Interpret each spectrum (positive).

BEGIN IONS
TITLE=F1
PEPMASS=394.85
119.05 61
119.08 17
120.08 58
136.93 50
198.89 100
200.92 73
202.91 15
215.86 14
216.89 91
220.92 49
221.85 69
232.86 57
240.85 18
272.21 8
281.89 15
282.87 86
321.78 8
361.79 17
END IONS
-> Likely inorganic or metal-containing ion. RT = 2.9 min

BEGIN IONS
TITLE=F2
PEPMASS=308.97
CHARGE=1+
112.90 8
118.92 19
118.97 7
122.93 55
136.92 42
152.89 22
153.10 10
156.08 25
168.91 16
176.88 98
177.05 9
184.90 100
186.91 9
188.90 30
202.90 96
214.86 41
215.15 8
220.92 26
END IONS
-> Likely inorganic or metal-containing ion. RT = 7.7 min

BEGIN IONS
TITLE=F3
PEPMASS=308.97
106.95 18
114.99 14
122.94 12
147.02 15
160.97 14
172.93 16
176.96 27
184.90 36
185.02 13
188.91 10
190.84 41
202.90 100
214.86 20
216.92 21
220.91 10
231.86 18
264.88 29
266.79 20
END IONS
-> Likely inorganic or metal-containing ion. RT = 39.3 min

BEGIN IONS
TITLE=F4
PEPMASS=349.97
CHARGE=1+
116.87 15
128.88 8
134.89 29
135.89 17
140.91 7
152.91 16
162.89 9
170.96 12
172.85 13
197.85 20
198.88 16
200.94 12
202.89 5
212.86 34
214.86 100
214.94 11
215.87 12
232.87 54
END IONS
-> Likely inorganic or metal-containing ion. RT = 39.7 min

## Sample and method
Sample origin: Homo sapiens
Instrument: 6530 QTOF
Time: 3 h
Project: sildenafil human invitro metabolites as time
Tags: sildenafil, metabolism
